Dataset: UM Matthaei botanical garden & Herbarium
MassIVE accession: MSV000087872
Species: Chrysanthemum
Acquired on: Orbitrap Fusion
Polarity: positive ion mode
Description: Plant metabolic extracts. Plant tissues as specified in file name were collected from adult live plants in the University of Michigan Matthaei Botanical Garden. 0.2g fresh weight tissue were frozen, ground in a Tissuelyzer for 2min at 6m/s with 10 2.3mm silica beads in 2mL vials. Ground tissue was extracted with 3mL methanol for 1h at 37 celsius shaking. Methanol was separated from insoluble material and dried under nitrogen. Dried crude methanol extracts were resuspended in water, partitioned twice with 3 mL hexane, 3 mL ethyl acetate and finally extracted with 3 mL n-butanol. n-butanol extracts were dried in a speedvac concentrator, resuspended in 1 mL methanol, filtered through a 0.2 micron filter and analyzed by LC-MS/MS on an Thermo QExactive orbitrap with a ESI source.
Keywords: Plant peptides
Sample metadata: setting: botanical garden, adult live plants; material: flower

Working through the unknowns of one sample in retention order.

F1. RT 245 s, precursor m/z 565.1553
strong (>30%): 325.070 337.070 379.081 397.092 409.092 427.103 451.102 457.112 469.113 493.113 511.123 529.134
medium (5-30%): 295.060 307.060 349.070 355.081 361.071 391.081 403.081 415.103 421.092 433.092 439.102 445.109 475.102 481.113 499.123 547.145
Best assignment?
Composition C26H29O14+; not identified further. (p = 1.00).
Peak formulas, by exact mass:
- m/z 547.145 C26H27O13+
- m/z 529.134 C26H25O12+
- m/z 511.123 C26H23O11+
- m/z 499.123 C25H23O11+
- m/z 493.113 C26H21O10+
- m/z 481.113 C25H21O10+
- m/z 475.102 C26H19O9+
- m/z 469.113 C24H21O10+
- m/z 457.112 C23H21O10+
- m/z 451.102 C24H19O9+
- m/z 439.102 C23H19O9+
- m/z 433.092 C24H17O8+
- m/z 427.103 C22H19O9+
- m/z 421.092 C23H17O8+
- m/z 415.103 C21H19O9+
- m/z 403.081 C23H15O7+
- m/z 397.092 C21H17O8+
- m/z 355.081 C19H15O7+
- m/z 337.070 C19H13O6+
- m/z 325.070 C18H13O6+
- m/z 307.060 C18H11O5+
- m/z 295.060 C17H11O5+

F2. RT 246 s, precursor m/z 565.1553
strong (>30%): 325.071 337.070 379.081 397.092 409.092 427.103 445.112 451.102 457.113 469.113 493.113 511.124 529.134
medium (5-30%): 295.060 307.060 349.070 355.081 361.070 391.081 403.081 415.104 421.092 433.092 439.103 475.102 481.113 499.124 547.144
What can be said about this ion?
Composition C26H29O14+; not identified further. (p = 1.00).
Peak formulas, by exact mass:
- m/z 547.144 C26H27O13+
- m/z 529.134 C26H25O12+
- m/z 511.124 C26H23O11+
- m/z 499.124 C25H23O11+
- m/z 493.113 C26H21O10+
- m/z 481.113 C25H21O10+
- m/z 475.102 C26H19O9+
- m/z 469.113 C24H21O10+
- m/z 457.113 C23H21O10+
- m/z 451.102 C24H19O9+
- m/z 445.112 C22H21O10+
- m/z 439.103 C23H19O9+
- m/z 433.092 C24H17O8+
- m/z 427.103 C22H19O9+
- m/z 421.092 C23H17O8+
- m/z 415.104 C21H19O9+
- m/z 403.081 C23H15O7+
- m/z 397.092 C21H17O8+
- m/z 355.081 C19H15O7+
- m/z 337.070 C19H13O6+
- m/z 325.071 C18H13O6+
- m/z 307.060 C18H11O5+
- m/z 295.060 C17H11O5+

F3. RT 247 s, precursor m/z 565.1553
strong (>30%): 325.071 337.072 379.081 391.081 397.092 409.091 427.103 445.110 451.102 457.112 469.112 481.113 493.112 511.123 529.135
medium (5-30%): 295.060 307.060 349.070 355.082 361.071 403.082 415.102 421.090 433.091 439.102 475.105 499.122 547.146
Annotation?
Composition C26H29O14+; not identified further. Class: Flavonoids. (p = 1.00).
Peak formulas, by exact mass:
- m/z 547.146 C26H27O13+
- m/z 529.135 C26H25O12+
- m/z 511.123 C26H23O11+
- m/z 499.122 C25H23O11+
- m/z 493.112 C26H21O10+
- m/z 481.113 C25H21O10+
- m/z 475.105 C26H19O9+
- m/z 469.112 C24H21O10+
- m/z 457.112 C23H21O10+
- m/z 451.102 C24H19O9+
- m/z 439.102 C23H19O9+
- m/z 433.091 C24H17O8+
- m/z 427.103 C22H19O9+
- m/z 415.102 C21H19O9+
- m/z 403.082 C23H15O7+
- m/z 397.092 C21H17O8+
- m/z 355.082 C19H15O7+
- m/z 337.072 C19H13O6+
- m/z 325.071 C18H13O6+
- m/z 307.060 C18H11O5+
- m/z 295.060 C17H11O5+

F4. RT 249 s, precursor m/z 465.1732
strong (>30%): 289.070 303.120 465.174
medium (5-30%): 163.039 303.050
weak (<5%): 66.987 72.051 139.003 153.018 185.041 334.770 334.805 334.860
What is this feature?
Ion C21H30NaO10+, likely [M+Na]+ of C21H30O10; structure open.

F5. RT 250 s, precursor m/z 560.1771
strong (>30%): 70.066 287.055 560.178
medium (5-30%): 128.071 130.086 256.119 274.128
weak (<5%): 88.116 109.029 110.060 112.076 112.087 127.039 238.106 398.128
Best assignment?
Ion formula probably C27H30NO12+. This scan alone may not settle the call. (p = 0.70).
Candidates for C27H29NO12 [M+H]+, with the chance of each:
- O=C(O)C1CCCN1Cc1c(O)c(C2OC(CO)C(O)C(O)C2O)c(O)c2c(=O)cc(-c3ccc(O)cc3)oc12 (in silico), p=0.08
- O=C(O)C1CCCN1Cc1c(O)c(C2OC(CO)C(O)C(O)C2O)c2oc(-c3ccc(O)cc3)cc(=O)c2c1O (in silico), p=0.03
- other, p=0.89
Peak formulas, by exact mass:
- m/z 560.178 C27H30NO12+ (precursor)
- m/z 287.055 C15H11O6+
- m/z 274.128 C12H20NO6+
- m/z 256.119 C12H18NO5+
- m/z 238.106 C12H16NO4+
- m/z 130.086 C6H12NO2+
- m/z 128.071 C6H10NO2+
- m/z 70.066 C4H8N+

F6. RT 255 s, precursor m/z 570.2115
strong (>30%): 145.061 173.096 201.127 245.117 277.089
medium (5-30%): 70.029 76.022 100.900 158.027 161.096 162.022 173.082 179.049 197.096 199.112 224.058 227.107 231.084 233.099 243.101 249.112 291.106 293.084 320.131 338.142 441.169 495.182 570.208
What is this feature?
Neutral losses: C5H7NO3 to 441.169. Fragments with one fitting formula: 145.061 C5H9N2O3+, 70.029 C3H4NO+. Candidate ion formulas, none certain: C25H36N3O10S+ 0.08. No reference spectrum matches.

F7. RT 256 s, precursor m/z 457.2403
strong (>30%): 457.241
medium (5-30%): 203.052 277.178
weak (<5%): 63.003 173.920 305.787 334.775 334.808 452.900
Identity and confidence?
Ion formula probably C21H38NaO9+. (p = 0.78).
Peak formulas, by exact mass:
- m/z 457.241 C21H38NaO9+ (precursor)
- m/z 277.178 C15H26NaO3+
- m/z 203.052 C6H12NaO6+

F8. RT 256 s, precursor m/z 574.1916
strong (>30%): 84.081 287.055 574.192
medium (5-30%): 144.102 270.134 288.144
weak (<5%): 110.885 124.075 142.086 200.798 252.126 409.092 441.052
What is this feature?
Candidate ion formulas, none certain: C28H32NO12+ 0.79. Under C28H32NO12+: peaks explained: 288.144 C13H22NO6+, 287.055 C15H11O6+, 270.134 C13H20NO5+. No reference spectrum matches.

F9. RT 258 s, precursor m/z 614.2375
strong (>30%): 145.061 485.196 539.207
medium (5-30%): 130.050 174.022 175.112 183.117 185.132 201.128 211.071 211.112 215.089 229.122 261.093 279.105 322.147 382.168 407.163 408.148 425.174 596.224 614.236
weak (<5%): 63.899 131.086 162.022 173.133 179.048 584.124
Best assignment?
Neutral losses: C2H5NO2 to 539.207, C5H7NO3 to 485.196. Fragments with one fitting formula: 145.061 C5H9N2O3+, 130.050 C5H8NO3+. Candidate ion formulas, none certain: C27H40N3O11S+ 0.21. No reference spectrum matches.

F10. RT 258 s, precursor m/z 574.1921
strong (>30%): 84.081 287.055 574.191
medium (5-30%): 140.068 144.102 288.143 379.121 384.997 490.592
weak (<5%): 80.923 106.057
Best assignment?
Fragments with one fitting formula: 144.102 C7H14NO2+, 84.081 C5H10N+. Commonly read as 84.081 (lysine or pipecolate immonium), though other structures fit. No formula scored well. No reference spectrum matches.

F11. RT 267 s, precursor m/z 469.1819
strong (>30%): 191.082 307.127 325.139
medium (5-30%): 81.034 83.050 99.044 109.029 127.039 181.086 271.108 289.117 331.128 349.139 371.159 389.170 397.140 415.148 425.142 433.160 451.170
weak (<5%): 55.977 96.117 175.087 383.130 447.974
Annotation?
Ion formula probably C21H29N2O10+. (p = 0.85).
Peak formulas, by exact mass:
- m/z 451.170 C21H27N2O9+
- m/z 433.160 C21H25N2O8+
- m/z 397.140 C21H21N2O6+
- m/z 389.170 C20H25N2O6+
- m/z 371.159 C20H23N2O5+
- m/z 349.139 C17H21N2O6+
- m/z 331.128 C17H19N2O5+
- m/z 325.139 C15H21N2O6+
- m/z 289.117 C12H19NO7+•
- m/z 271.108 C15H15N2O3+
- m/z 191.082 C10H11N2O2+
- m/z 181.086 C10H13O3+
- m/z 175.087 C10H11N2O+
- m/z 127.039 C6H7O3+
- m/z 109.029 C6H5O2+
- m/z 99.044 C5H7O2+
- m/z 83.050 C5H7O+
- m/z 81.034 C5H5O+

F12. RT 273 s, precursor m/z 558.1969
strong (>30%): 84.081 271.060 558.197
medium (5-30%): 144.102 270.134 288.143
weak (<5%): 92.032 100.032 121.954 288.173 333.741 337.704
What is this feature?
Candidate ion formulas, none certain: C28H32NO11+ 0.75. Under C28H32NO11+: peaks explained: 288.143 C13H22NO6+, 271.060 C15H11O5+, 270.134 C13H20NO5+, 144.102 C7H14NO2+, 84.081 C5H10N+. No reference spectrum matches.

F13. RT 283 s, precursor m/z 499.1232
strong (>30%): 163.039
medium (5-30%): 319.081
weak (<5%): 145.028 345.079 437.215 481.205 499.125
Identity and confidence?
Ion formula probably C25H23O11+. (p = 0.78).
Candidates, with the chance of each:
- Cynarin, O=C(C=Cc1ccc(O)c(O)c1)OC1CC(OC(=O)C=Cc2ccc(O)c(O)c2)(C(=O)O)CC(O)C1O as [M+H-H2O]+, p=0.12
- Isochlorogenic acid A, O=C(C=Cc1ccc(O)c(O)c1)OC1CC(O)(C(=O)O)CC(OC(=O)C=Cc2ccc(O)c(O)c2)C1O as [M+H-H2O]+, p=0.08
- 3,4-Dicaffeoyl-1,5-quinolactone, O=C(C=Cc1ccc(O)c(O)c1)OC1CC2(O)CC(OC2=O)C1OC(=O)C=Cc1ccc(O)c(O)c1 as [M+H]+, p=0.07
- O=C(C=Cc1ccc(O)c(O)c1)OC1CC2(O)CC(OC(=O)C=Cc3ccc(O)c(O)c3)C1OC2=O as [M+H]+, p=0.06
- 3,4-di-O-caffeoylquinic acid, O=C(C=Cc1ccc(O)c(O)c1)OC1CC(O)(C(=O)O)CC(O)C1OC(=O)C=Cc1ccc(O)c(O)c1 as [M+H-H2O]+, p=0.05
- other, p=0.62
Peak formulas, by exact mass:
- m/z 499.125 C25H23O11+ (precursor)
- m/z 319.081 C16H15O7+
- m/z 163.039 C9H7O3+

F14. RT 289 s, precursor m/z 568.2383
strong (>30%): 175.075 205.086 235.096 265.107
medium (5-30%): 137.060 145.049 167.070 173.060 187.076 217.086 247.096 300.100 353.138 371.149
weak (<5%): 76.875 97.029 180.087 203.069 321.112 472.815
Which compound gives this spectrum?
[M+NH4]+ of C27H34O12; a weak lead is Isoeucommin A, COc1cc(C2OCC3C(c4cc(OC)c(O)c(OC)c4)OCC23)ccc1OC1OC(CO)C(O)C(O)C1O or something close to it. Class: Lignan glycosides. (p = 0.52).
Candidates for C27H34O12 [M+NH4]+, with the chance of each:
- Isoeucommin A, COc1cc(C2OCC3C(c4cc(OC)c(O)c(OC)c4)OCC23)ccc1OC1OC(CO)C(O)C(O)C1O, p=0.26
- Eucommin A, COc1cc(C2OCC3C(c4cc(OC)c(OC5OC(CO)C(O)C(O)C5O)c(OC)c4)OCC23)ccc1O, p=0.11
- other, p=0.63
Peak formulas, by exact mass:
- m/z 371.149 C21H23O6+
- m/z 265.107 C14H17O5+
- m/z 247.096 C14H15O4+
- m/z 235.096 C13H15O4+
- m/z 217.086 C13H13O3+
- m/z 205.086 C12H13O3+
- m/z 187.076 C12H11O2+
- m/z 180.087 C6H14NO5+
- m/z 175.075 C11H11O2+
- m/z 173.060 C11H9O2+
- m/z 167.070 C9H11O3+
- m/z 145.049 C6H9O4+
- m/z 137.060 C8H9O2+

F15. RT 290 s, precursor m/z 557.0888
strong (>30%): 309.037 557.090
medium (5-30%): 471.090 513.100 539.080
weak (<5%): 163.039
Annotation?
Likely Luteolin 7-O-(6''-malonylglucoside), O=C(O)CC(=O)OCC1OC(Oc2cc(O)c3c(=O)cc(-c4ccc(O)c(O)c4)oc3c2)C(O)C(O)C1O or a close isomer (C24H22O14, [M+Na]+). (p = 0.84).
Candidates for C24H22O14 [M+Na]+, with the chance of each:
- Luteolin 7-O-(6''-malonylglucoside), O=C(O)CC(=O)OCC1OC(Oc2cc(O)c3c(=O)cc(-c4ccc(O)c(O)c4)oc3c2)C(O)C(O)C1O, p=0.19
- other, p=0.81
Peak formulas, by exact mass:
- m/z 557.090 C24H22NaO14+ (precursor)
- m/z 539.080 C24H20NaO13+
- m/z 513.100 C23H22NaO12+
- m/z 471.090 C21H20NaO11+
- m/z 309.037 C15H10NaO6+

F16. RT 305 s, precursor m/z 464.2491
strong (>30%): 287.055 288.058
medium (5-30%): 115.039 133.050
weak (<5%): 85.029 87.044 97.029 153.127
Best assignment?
Composition C21H38NO10+; not identified further. This scan alone may not settle the call. Some main peaks are unassigned, so the spectrum may be mixed.

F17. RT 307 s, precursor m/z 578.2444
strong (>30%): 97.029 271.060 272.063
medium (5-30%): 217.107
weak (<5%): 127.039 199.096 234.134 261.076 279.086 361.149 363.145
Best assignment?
Ion formula probably C25H40NO14+. (p = 0.54).
Candidates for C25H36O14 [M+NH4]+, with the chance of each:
- CCC1C(OC2OC(COC(C)=O)C(OC(C)=O)C(OC(C)=O)C2OC(C)=O)OC=C(C(=O)OC)C1CCO, p=0.20
- other, p=0.80
Peak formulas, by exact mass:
- m/z 361.149 C16H25O9+
- m/z 271.060 C15H11O5+
- m/z 217.107 C10H17O5+
- m/z 97.029 C5H5O2+

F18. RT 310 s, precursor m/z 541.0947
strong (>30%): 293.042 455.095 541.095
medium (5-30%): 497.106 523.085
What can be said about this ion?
Likely O=C(O)CC(=O)OCC1OC(Oc2cc(O)c3c(=O)cc(-c4ccc(O)cc4)oc3c2)C(O)C(O)C1O or a close isomer (C24H22O13, [M+Na]+). (p = 0.83).
Candidates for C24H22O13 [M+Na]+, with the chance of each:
- O=C(O)CC(=O)OCC1OC(Oc2cc(O)c3c(=O)cc(-c4ccc(O)cc4)oc3c2)C(O)C(O)C1O, p=0.16
- Malonylgenistin, O=C(O)CC(=O)OCC1OC(Oc2cc(O)c3c(=O)c(-c4ccc(O)cc4)coc3c2)C(O)C(O)C1O, p=0.06
- other, p=0.78
Peak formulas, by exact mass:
- m/z 541.095 C24H22NaO13+ (precursor)
- m/z 523.085 C24H20NaO12+
- m/z 497.106 C23H22NaO11+
- m/z 455.095 C21H20NaO10+
- m/z 293.042 C15H10NaO5+

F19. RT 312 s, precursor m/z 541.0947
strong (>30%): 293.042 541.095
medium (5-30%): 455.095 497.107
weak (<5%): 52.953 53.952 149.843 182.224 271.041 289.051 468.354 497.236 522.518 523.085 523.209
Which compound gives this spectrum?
Likely O=C(O)CC(=O)OCC1OC(Oc2cc(O)c3c(=O)cc(-c4ccc(O)cc4)oc3c2)C(O)C(O)C1O or a close isomer (C24H22O13, [M+Na]+). (p = 0.83).
Candidates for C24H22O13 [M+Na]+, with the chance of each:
- O=C(O)CC(=O)OCC1OC(Oc2cc(O)c3c(=O)cc(-c4ccc(O)cc4)oc3c2)C(O)C(O)C1O, p=0.16
- Malonylgenistin, O=C(O)CC(=O)OCC1OC(Oc2cc(O)c3c(=O)c(-c4ccc(O)cc4)coc3c2)C(O)C(O)C1O, p=0.06
- other, p=0.78
Peak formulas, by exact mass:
- m/z 541.095 C24H22NaO13+ (precursor)
- m/z 523.085 C24H20NaO12+
- m/z 497.107 C23H22NaO11+
- m/z 455.095 C21H20NaO10+
- m/z 293.042 C15H10NaO5+
